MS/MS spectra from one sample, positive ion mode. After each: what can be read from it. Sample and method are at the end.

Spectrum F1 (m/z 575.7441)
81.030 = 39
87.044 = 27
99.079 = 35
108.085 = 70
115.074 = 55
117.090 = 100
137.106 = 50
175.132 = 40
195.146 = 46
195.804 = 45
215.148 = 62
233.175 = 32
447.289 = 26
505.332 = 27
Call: Small ions: 87.044 C4H7O2+. RT 530 s.

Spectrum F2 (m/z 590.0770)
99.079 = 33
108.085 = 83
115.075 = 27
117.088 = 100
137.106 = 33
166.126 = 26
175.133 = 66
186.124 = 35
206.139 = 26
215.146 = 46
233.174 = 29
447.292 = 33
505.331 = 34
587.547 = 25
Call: Small ions: 115.075 C6H11O2+. RT 526 s.

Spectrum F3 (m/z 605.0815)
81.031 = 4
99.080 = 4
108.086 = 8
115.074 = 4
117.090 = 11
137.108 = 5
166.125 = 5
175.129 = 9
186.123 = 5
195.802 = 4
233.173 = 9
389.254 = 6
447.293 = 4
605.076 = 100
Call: Small ions: 137.108 C8H13N2+, 99.080 C6H11O+. RT 523 s.

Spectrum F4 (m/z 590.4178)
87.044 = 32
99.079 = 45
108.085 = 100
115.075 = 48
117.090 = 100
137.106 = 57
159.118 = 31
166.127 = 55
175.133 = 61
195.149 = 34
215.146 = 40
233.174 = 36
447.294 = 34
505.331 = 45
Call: Small ions: 115.075 C6H11O2+, 87.044 C4H7O2+. RT 525 s.

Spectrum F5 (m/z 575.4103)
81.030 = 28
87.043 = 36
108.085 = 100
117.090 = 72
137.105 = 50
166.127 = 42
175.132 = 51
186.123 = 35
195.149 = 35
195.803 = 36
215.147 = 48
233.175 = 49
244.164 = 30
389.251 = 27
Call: Small ions: 87.043 C4H7O2+. RT 530 s.

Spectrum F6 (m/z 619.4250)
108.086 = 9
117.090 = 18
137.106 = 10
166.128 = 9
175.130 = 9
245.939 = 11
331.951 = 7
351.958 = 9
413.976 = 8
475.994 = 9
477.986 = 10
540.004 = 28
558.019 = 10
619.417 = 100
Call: No confident match or formula. RT 519 s.

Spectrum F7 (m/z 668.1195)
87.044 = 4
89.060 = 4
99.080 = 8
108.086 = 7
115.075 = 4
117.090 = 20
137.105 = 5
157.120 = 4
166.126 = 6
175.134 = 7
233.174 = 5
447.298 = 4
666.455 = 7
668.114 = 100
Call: Small ions: 115.075 C6H11O2+, 89.060 C4H9O2+, 87.044 C4H7O2+. RT 525 s.

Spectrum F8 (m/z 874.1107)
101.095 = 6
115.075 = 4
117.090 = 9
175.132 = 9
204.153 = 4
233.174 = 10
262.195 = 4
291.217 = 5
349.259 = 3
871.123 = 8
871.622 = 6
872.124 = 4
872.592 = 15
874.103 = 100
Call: Not annotated. RT 525 s.

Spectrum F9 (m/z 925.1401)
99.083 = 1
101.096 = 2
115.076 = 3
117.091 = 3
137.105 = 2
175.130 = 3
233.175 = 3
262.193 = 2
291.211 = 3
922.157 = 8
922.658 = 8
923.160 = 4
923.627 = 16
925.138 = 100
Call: Small ions: 117.091 C6H13O2+, 115.076 C6H11O2+, 101.096 C6H13O+. RT 533 s.

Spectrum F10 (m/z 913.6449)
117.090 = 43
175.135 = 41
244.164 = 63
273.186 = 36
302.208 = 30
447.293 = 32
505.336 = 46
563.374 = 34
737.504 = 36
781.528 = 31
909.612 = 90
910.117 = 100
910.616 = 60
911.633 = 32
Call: Unassigned. RT 533 s.

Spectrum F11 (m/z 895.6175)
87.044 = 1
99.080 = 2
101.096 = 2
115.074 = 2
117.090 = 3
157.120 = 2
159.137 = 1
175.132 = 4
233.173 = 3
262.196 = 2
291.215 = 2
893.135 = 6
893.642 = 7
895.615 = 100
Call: Small ions: 87.044 C4H7O2+. RT 523 s.

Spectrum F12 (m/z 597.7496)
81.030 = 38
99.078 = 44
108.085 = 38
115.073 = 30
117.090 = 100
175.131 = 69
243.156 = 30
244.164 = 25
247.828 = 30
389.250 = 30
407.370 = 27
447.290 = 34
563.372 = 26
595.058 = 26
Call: Unassigned. RT 524 s.

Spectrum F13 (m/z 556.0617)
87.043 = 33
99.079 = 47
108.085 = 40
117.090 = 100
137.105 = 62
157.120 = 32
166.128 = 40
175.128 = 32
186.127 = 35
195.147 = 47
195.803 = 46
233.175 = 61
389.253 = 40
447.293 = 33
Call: No annotation. RT 519 s.

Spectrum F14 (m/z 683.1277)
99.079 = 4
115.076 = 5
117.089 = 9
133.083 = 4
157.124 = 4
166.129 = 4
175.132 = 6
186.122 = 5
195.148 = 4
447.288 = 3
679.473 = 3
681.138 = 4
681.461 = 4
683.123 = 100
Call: Small ions: 115.076 C6H11O2+. RT 523 s.

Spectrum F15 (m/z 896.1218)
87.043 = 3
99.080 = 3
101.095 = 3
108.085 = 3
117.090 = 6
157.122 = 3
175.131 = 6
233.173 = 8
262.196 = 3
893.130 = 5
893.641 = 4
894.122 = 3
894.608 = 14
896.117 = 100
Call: Small ions: 157.122 C9H17O2+. RT 521 s.

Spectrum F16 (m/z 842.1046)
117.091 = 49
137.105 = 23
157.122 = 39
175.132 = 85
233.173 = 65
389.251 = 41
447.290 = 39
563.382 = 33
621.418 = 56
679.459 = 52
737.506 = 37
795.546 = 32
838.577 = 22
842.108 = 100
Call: Small ions: 157.122 C9H17O2+, 117.091 C6H13O2+. RT 519 s.

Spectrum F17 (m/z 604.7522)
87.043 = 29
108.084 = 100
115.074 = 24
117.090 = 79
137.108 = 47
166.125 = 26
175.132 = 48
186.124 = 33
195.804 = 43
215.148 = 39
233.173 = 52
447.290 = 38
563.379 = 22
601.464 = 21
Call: Small ions: 137.108 C8H13N2+. RT 522 s.

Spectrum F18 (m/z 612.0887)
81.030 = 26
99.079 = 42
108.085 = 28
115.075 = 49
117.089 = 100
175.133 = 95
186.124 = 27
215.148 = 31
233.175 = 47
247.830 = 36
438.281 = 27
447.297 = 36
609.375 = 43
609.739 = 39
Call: Not annotated. RT 521 s.

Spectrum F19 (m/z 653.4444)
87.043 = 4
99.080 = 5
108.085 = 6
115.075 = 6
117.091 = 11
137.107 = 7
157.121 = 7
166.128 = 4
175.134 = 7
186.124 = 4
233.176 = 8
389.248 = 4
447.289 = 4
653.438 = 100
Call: Small ions: 137.107 C8H13N2+, 117.091 C6H13O2+, 115.075 C6H11O2+, 87.043 C4H7O2+. RT 526 s.

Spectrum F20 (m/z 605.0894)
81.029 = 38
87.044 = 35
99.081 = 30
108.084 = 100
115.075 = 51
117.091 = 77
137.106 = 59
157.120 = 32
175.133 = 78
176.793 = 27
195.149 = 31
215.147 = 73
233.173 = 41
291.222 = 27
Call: Small ions: 117.091 C6H13O2+, 87.044 C4H7O2+. RT 521 s.

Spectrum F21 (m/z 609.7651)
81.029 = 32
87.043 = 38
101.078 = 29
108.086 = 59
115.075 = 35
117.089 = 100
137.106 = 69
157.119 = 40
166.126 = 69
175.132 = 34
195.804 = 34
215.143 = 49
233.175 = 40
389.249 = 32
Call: Small ions: 87.043 C4H7O2+. RT 534 s.

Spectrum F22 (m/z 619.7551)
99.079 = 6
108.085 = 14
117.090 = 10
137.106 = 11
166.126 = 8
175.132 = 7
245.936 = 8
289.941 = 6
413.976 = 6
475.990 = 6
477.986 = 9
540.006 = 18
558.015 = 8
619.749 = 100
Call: Reads as inorganic or metal-containing ion. This scan alone may not settle the call. RT 520 s.

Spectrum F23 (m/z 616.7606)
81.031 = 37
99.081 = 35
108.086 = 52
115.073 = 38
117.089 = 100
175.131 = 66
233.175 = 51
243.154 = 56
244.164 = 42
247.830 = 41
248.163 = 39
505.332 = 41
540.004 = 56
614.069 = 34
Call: Reads as inorganic or metal-containing ion. This scan alone may not settle the call. RT 535 s.

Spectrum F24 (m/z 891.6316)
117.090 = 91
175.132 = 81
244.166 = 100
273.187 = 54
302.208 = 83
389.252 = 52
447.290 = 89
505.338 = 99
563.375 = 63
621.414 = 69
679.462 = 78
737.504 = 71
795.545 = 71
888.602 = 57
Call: Unassigned. RT 537 s.

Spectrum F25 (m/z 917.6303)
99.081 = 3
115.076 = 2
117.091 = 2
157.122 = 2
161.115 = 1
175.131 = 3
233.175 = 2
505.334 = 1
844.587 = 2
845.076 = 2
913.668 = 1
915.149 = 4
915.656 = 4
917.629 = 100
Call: Small ions: 157.122 C9H17O2+, 117.091 C6H13O2+. RT 519 s.

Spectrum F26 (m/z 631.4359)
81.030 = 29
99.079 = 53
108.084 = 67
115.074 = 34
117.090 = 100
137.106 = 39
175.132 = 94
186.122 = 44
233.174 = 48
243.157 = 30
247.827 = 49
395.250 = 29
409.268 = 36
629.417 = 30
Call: Unknown. RT 531 s.

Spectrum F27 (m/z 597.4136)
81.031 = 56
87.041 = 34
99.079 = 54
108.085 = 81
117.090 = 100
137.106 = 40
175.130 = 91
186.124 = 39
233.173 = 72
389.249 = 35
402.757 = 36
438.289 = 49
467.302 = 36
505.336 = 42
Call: Small ions: 137.106 C8H13N2+. RT 525 s.

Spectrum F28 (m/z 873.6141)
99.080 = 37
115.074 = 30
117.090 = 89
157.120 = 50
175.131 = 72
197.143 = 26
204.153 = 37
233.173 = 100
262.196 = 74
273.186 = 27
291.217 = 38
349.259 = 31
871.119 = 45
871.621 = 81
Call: Small ions: 99.080 C6H11O+. RT 524 s.

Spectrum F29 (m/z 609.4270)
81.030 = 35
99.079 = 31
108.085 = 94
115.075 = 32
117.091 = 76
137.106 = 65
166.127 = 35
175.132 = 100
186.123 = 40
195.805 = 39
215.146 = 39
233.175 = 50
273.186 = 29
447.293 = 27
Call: Small ions: 117.091 C6H13O2+, 115.075 C6H11O2+. RT 535 s.
